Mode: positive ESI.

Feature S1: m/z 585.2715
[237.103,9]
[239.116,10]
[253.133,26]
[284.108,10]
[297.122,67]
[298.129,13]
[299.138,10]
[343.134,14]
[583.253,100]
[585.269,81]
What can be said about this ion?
Best ion formula, uncertain: C33H37N4O6+. (p = 0.84). RT = 3.5 min.
Peak formulas, by exact mass: m/z 585.269 precursor; m/z 299.138 C17H19N2O3+; m/z 298.129 C14H20NO6+; m/z 297.122 C17H17N2O3+; m/z 253.133 C16H17N2O+; m/z 239.116 C15H15N2O+

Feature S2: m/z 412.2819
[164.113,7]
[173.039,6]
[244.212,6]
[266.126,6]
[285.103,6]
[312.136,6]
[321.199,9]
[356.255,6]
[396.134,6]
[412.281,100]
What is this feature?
The ion is C24H39NNaO3+. Another ion of the same compound would help confirm this. RT = 3.5 min

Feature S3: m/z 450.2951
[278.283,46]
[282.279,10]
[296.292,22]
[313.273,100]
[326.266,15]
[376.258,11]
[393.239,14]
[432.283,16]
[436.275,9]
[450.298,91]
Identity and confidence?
Best ion formula, uncertain: C22H45NO6P+. (p = 0.75). RT = 4.8 min.
Peak formulas, by exact mass: m/z 450.298 precursor; m/z 432.283 C22H43NO5P+ loss of H2O; m/z 393.239 C19H38O6P+ loss of C3H7N; m/z 376.258 C19H39NO4P+ loss of C3H6O2; m/z 313.273 C19H37O3+; m/z 296.292 C19H38NO+; m/z 282.279 C18H36NO+; m/z 278.283 C19H36N+

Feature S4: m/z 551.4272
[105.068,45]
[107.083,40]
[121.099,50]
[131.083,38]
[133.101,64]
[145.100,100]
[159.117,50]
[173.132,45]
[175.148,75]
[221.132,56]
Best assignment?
Best ion formula, uncertain: C40H55O+. A better scan would help confirm this. RT = 7.8 min

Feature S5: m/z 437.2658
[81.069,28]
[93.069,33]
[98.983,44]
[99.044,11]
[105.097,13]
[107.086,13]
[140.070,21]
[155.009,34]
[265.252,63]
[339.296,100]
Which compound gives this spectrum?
Best ion formula, uncertain: C21H42O7P+. Much of the strong signal is not assigned to this ion. RT = 5.4 min

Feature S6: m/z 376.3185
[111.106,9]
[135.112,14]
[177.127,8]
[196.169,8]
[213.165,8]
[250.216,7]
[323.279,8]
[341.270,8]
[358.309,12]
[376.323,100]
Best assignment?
Unknown. RT = 4.4 min

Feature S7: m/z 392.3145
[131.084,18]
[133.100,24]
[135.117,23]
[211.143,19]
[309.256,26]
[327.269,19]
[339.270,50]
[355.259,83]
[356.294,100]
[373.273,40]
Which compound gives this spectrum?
Best ion formula, uncertain: C24H42NO3+. RT = 3.8 min

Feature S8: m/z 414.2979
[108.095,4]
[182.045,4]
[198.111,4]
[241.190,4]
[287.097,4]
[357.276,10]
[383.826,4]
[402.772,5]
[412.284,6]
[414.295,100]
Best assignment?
No confident match or formula. RT = 3.7 min

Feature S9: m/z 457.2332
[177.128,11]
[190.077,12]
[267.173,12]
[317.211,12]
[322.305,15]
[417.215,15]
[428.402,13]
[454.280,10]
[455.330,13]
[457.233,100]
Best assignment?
The ion is C21H39NaO7P+. Another ion of the same compound would help confirm this. RT = 4.9 min

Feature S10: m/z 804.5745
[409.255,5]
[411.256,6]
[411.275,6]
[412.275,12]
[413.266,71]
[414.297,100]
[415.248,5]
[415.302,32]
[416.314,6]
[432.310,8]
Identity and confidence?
C48H79NNaO7+; most likely C48H79NO7 as [M+Na]+. No structure assigned. Another ion of the same compound would help confirm this. (p = 0.74). RT = 3.8 min.
Peak formulas, by exact mass: m/z 415.248 C25H35O5+

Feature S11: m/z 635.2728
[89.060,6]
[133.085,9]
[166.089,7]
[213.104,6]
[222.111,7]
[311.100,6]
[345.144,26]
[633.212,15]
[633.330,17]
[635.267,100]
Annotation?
Low-mass fragments fit 89.060 C4H9O2+. Commonly read as 89.060 (polyethylene glycol unit), though other structures fit. RT = 3.2 min

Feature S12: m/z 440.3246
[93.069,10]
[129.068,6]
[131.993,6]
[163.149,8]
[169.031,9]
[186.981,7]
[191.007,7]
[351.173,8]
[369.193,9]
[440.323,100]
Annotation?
Unknown. RT = 6.8 min

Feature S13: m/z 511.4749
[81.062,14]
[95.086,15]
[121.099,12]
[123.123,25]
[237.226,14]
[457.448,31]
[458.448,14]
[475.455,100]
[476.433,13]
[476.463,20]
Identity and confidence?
Losses from the precursor: 2 H2O to 475.455. Low-mass fragments fit 95.086 C7H11+. RT = 9.3 min

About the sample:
Organism: Homo sapiens
MS platform: maXis
Clinical group: healthy
Material: feces
Extract: methanol-water (1:1)
Method: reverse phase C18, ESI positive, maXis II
Project: twin study
Keywords: fecal, NAFLD, twins
Repository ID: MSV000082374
